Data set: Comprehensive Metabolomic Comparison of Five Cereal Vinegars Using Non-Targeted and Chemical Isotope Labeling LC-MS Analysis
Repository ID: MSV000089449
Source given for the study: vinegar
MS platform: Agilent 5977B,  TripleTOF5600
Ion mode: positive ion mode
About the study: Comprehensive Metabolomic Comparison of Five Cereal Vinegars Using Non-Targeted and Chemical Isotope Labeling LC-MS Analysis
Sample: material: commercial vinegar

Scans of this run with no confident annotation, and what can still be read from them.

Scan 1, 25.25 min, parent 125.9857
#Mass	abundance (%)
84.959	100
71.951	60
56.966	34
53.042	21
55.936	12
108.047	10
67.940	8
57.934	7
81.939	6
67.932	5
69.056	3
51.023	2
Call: Likely inorganic or metal-containing ion.

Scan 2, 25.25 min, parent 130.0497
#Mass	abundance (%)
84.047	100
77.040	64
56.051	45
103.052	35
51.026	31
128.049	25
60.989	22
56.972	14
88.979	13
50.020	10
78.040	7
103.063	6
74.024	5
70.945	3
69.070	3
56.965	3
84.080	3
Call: Ion formula C5H8NO3+; adduct and structure open.

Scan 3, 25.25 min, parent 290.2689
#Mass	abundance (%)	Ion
242.247	100	C15H32NO+
290.270	95	C16H36NO3+ (precursor)
88.077	18
118.086	6	C5H12NO2+
272.260	5	C16H34NO2+
122.082	4	C4H12NO3+
57.072	4
56.052	4
74.060	3
272.249	2
58.068	2
210.214	2
Call: C16H36NO3+; most likely C16H35NO3 as [M+H]+. No structure assigned.
Ranked candidates for C16H35NO3 [M+H]+: 46% N,N-bis(2-hydroxyethyl)dodecan-1-amine oxide, CCCCCCCCCCCC[N+]([O-])(CCO)CCO; 54% none of these

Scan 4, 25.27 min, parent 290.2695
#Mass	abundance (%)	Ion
290.268	100	C16H36NO3+ (precursor)
242.247	84	C15H32NO+
88.077	27
122.082	7	C4H12NO3+
74.062	6
118.089	5
272.256	5
56.052	5
71.088	3
272.269	3
57.072	3
85.104	2
228.233	2
Call: C16H36NO3+; most likely C16H35NO3 as [M+H]+. No structure assigned. Likely class: Organonitrogen compounds. This scan alone may not settle the call.
Ranked candidates for C16H35NO3 [M+H]+: 42% N,N-bis(2-hydroxyethyl)dodecan-1-amine oxide, CCCCCCCCCCCC[N+]([O-])(CCO)CCO; 58% none of these

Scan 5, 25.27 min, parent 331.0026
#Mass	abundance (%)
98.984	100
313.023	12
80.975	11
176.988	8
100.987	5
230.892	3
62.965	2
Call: Ranked ion formulas (unconfirmed): C6H13NaO12P+ 0.55. The first would be C6H13O12P as [M+Na]+.

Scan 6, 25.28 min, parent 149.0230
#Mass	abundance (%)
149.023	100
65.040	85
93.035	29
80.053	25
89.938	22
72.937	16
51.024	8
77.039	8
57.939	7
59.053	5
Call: Ion formula C8H5O3+; adduct and structure open. May be an in-source fragment. Some main peaks are unassigned, so the spectrum may be mixed.

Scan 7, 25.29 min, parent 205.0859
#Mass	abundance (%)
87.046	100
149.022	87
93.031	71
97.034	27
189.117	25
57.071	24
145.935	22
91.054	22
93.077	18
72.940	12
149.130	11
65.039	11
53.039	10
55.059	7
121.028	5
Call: Ion formula C12H13O3+; adduct and structure open. Some main peaks are unassigned, so the spectrum may be mixed.

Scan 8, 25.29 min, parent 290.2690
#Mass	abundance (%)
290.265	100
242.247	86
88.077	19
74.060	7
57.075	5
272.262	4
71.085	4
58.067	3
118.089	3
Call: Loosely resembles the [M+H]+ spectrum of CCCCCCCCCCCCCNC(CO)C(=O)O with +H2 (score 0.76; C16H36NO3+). Ranked ion formulas (unconfirmed): C16H36NO3+ 0.87. The first would be C16H35NO3 as [M+H]+. If C16H36NO3+: fragment formulas: 242.247 C15H32NO+, 88.077 C4H10NO+, 74.060 C3H8NO+, 71.085 C5H11+.

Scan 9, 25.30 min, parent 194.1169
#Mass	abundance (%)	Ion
135.044	100	C8H7O2+
107.049	77	C7H7O+
194.118	42	C11H16NO2+ (precursor)
77.040	36
134.894	28
136.078	18
58.066	14
79.057	11
108.048	7
120.080	7	C8H10N+
138.050	6
80.052	5
119.078	4
106.064	4	C7H8N+
51.032	4
Call: Tentative composition C11H16NO2+. This spectrum alone may not be enough to confirm it.

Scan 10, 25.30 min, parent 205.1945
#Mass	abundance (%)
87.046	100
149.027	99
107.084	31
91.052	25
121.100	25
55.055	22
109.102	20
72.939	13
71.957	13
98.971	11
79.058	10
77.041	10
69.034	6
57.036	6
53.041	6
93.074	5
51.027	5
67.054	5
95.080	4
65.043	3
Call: Tentative composition C15H25+. Some main peaks are unassigned, so the spectrum may be mixed.

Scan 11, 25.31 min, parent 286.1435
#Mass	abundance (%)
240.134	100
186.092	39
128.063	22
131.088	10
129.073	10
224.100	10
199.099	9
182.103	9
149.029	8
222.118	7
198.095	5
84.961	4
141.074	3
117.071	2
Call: Ion formula C17H20NO3+; adduct and structure open. This scan alone may not settle the call.

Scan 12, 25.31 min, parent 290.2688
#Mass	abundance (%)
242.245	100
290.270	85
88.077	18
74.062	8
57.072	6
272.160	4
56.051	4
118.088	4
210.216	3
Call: Ion formula C16H36NO3+; adduct and structure open. This scan alone may not settle the call.

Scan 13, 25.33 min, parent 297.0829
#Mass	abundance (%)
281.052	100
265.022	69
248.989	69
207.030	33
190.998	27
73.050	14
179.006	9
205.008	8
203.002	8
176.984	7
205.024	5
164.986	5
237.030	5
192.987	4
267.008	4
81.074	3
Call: Likely siloxane background ion.

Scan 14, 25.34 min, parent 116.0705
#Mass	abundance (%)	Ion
70.066	100	C4H8N+
55.938	45
57.938	23
57.072	13
74.939	10
55.054	9	C4H7+
68.052	5
Call: [M+H]+ of C5H9NO2; probably Proline, O=C(O)C1CCCN1 or a near isomer.
Ranked candidates for C5H9NO2 [M+H]+: 43% Proline, O=C(O)C1CCCN1; 57% none of these

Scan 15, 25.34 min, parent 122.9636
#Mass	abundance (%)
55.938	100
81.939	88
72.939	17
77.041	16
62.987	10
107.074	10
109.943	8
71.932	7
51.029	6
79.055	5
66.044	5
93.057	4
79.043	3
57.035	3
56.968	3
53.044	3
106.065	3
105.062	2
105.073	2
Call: Likely inorganic or metal-containing ion.

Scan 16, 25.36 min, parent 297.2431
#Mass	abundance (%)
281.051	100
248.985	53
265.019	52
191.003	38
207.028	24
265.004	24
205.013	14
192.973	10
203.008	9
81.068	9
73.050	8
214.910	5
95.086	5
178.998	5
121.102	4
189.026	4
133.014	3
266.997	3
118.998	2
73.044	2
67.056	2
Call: Likely siloxane background ion.

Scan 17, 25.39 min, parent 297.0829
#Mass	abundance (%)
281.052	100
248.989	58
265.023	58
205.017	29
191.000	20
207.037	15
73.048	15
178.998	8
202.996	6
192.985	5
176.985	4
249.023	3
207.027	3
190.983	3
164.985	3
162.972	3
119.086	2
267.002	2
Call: Likely siloxane background ion.

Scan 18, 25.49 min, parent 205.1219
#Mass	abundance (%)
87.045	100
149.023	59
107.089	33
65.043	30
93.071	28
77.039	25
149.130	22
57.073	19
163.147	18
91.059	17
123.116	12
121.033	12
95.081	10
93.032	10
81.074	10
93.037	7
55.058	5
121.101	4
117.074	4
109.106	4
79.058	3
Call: Tentative composition C13H17O2+. This spectrum alone may not be enough to confirm it. Some main peaks are unassigned, so the spectrum may be mixed.

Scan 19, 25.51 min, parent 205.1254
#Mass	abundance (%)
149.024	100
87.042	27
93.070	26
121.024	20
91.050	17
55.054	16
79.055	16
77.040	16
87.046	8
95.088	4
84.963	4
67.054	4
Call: By mass alone: 55.054 C4H7+.

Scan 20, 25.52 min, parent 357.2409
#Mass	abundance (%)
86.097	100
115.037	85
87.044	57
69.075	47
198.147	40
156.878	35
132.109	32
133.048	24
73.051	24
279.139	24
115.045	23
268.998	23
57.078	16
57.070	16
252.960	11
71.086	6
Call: Tentative composition C18H33N2O5+. This scan alone may not settle the call.

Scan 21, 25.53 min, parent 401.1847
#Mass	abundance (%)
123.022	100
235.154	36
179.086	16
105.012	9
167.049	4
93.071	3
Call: Probably not a sample metabolite as such: calcium adduct ion, CaC18H33O7+.

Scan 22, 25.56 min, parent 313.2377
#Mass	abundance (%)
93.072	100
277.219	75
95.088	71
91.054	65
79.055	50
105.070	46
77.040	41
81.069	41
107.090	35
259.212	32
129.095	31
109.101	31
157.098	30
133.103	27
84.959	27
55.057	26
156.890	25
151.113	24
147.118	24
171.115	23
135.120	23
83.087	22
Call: Ion formula C18H33O4+; adduct and structure open. Some main peaks are unassigned, so the spectrum may be mixed.
